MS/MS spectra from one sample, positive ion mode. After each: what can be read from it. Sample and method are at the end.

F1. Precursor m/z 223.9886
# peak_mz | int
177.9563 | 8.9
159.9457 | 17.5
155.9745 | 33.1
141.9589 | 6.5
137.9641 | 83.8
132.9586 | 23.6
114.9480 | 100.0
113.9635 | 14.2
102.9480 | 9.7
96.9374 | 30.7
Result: Likely inorganic or metal-containing ion. Retention time: 13.4 min.

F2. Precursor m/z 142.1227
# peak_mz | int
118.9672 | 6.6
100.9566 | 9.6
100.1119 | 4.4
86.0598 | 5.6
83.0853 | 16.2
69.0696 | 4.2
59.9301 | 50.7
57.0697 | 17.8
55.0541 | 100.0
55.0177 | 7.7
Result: Composition C8H16NO+; not identified further. This scan alone may not settle the call. Retention time: 13.5 min.
Peak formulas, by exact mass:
  100.1119 = C6H14N+ (C2H2O lost)
  86.0598 = C4H8NO+ (C4H8 lost)
  83.0853 = C6H11+ (C2H5NO lost)
  69.0696 = C5H9+ (C3H7NO lost)
  57.0697 = C4H9+ (C4H7NO lost)
  55.0541 = C4H7+ (C4H9NO lost)
  55.0177 = C3H3O+ (C5H13N lost)

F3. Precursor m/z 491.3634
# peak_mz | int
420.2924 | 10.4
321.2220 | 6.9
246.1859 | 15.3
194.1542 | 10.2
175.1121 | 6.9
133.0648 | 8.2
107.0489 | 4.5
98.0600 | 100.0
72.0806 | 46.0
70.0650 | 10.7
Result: Tentative composition C32H47N2O2+. Retention time: 13.5 min.
Peak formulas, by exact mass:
  321.2220 = C23H29O+
  194.1542 = C12H20NO+
  175.1121 = C12H15O+
  133.0648 = C9H9O+
  107.0489 = C7H7O+
  98.0600 = C5H8NO+
  72.0806 = C4H10N+
  70.0650 = C4H8N+

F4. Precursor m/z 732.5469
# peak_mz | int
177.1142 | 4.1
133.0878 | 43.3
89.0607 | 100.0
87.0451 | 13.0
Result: Composition C36H78NO13+; not identified further. This scan alone may not settle the call. Retention time: 13.5 min.

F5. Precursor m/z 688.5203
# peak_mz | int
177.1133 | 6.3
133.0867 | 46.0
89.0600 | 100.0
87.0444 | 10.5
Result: Ion C34H74NO12+, likely [M+NH4]+ of C34H70O12; structure open. Class: Organooxygen compounds. Retention time: 13.5 min.
Peak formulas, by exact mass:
  133.0867 = C6H13O3+
  89.0600 = C4H9O2+
  87.0444 = C4H7O2+
Structure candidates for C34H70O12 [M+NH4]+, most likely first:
  CCCCCCCCCCCCOCCOCCOCCOCCOCCOCCOCCOCCOCCOCCOCCO: 0.32
  CCCCCCCCCCC(C)OCCOCCOCCOCCOCCOCCOCCOCCOCCOCCOCCO (in silico): 0.04
  not listed: 0.64

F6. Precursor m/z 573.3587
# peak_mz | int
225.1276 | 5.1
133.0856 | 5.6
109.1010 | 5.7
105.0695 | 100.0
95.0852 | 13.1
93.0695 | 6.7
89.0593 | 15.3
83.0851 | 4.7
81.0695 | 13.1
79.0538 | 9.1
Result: Fragments with one fitting formula: 133.0856 C6H13O3+, 109.1010 C8H13+, 105.0695 C8H9+, 95.0852 C7H11+, 93.0695 C7H9+, 89.0593 C4H9O2+, 81.0695 C6H9+, 79.0538 C6H7+. Often a marker: 89.0593 (polyethylene glycol unit); isomers are possible. Tentative formulas, best first: C37H49O5+ (score 0.44, explains 100%). Retention time: 13.6 min.

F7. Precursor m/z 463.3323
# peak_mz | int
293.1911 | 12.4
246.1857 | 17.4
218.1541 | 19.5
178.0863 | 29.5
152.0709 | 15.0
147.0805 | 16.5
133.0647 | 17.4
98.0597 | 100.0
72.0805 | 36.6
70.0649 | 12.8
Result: Tentative formulas, best first: C30H43N2O2+ (score 0.58, explains 84%). Assuming C30H43N2O2+: fragment formulas: 246.1857 C16H24NO+, 218.1541 C14H20NO+, 178.0863 C10H12NO2+, 152.0709 C8H10NO2+, 147.0805 C10H11O+, 133.0647 C9H9O+, 98.0597 C5H8NO+, 72.0805 C4H10N+, 70.0649 C4H8N+. Retention time: 13.6 min.

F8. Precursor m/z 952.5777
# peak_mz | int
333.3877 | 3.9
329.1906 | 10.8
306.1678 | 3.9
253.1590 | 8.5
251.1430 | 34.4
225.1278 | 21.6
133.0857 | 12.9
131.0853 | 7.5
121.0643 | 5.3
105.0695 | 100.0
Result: Fragments with one fitting formula: 133.0857 C6H13O3+, 131.0853 C10H11+, 121.0643 C8H9O+, 105.0695 C8H9+. Retention time: 13.7 min.

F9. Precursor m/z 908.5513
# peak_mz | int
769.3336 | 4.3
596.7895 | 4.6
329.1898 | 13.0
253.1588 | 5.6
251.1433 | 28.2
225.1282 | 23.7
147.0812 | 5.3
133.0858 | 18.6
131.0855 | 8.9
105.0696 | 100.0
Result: Fragments with one fitting formula: 133.0858 C6H13O3+, 131.0855 C10H11+, 105.0696 C8H9+. Often a marker: 133.0858 (polyethylene glycol unit); isomers are possible. Retention time: 13.8 min.

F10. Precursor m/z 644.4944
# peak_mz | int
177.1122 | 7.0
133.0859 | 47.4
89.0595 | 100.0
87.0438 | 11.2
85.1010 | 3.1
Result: Ion C32H70NO11+, likely [M+NH4]+ of C32H66O11; structure open. Class: Organooxygen compounds. Retention time: 13.8 min.
Peak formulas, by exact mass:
  177.1122 = C8H17O4+
  133.0859 = C6H13O3+
  89.0595 = C4H9O2+
  87.0438 = C4H7O2+
Structure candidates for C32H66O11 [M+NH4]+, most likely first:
  CCCCCCCCCCCCOCCOCCOCCOCCOCCOCCOCCOCCOCCOCCO: 0.20
  CC(C)CC(C)CC(CC(C)C)OCCOCCOCCOCCOCCOCCOCCOCCOCCOCCO: 0.06
  CCCCCCCCCCC(C)OCCOCCOCCOCCOCCOCCOCCOCCOCCOCCO (in silico): 0.04
  not listed: 0.70

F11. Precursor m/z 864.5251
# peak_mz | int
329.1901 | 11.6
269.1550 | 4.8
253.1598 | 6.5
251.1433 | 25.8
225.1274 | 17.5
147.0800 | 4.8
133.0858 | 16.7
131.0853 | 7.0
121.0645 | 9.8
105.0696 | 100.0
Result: Fragments with one fitting formula: 133.0858 C6H13O3+, 131.0853 C10H11+, 121.0645 C8H9O+, 105.0696 C8H9+. Often a marker: 133.0858 (polyethylene glycol unit); isomers are possible. Retention time: 13.8 min.

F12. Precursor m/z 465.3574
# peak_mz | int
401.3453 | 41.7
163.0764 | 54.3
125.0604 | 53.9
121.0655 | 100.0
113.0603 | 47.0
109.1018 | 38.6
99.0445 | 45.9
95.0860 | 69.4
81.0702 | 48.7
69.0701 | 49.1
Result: Tentative composition C28H49O5+. Retention time: 13.8 min.
Peak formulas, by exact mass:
  125.0604 = C7H9O2+
  121.0655 = C8H9O+
  113.0603 = C6H9O2+
  109.1018 = C8H13+
  99.0445 = C5H7O2+
  95.0860 = C7H11+
  81.0702 = C6H9+
  69.0701 = C5H9+

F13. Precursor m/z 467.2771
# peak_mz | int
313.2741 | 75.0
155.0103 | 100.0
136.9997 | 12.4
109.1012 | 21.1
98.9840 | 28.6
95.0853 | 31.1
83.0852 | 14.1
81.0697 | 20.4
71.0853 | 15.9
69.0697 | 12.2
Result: Tentative composition C22H44O8P+. Retention time: 13.8 min.
Peak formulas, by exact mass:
  313.2741 = C19H37O3+
  155.0103 = C3H8O5P+
  136.9997 = C3H6O4P+
  109.1012 = C8H13+
  98.9840 = H4O4P+
  95.0853 = C7H11+
  83.0852 = C6H11+
  81.0697 = C6H9+
  71.0853 = C5H11+
  69.0697 = C5H9+

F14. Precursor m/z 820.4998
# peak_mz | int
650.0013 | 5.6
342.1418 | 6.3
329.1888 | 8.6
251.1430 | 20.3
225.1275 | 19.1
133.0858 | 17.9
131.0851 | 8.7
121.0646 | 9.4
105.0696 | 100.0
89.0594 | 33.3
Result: Fragments with one fitting formula: 133.0858 C6H13O3+, 131.0851 C10H11+, 121.0646 C8H9O+, 105.0696 C8H9+, 89.0594 C4H9O2+. Often a marker: 133.0858 (polyethylene glycol unit), 89.0594 (polyethylene glycol unit); isomers are possible. Retention time: 13.8 min.

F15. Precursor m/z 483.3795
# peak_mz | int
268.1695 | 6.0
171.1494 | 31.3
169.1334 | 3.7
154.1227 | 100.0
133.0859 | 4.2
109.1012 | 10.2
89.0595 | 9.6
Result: Tentative formulas, best first: C27H51N2O5+ (score 0.90, explains 75%). Assuming C27H51N2O5+: assigned ions: 171.1494 C9H19N2O+, 154.1227 C9H16NO+, 109.1012 C8H13+. Retention time: 13.9 min.

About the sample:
Species: Piper
Instrument: Orbitrap ID-X
Preparation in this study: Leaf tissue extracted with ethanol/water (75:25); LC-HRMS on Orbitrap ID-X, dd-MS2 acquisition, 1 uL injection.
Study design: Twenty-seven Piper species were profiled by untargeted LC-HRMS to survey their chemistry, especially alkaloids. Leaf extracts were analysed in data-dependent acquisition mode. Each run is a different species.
Extract: ethanol/water 75:25
Material: leaf
Method: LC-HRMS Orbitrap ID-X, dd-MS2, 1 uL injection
Project: Piper Plants LC-HRMS Screening
Repository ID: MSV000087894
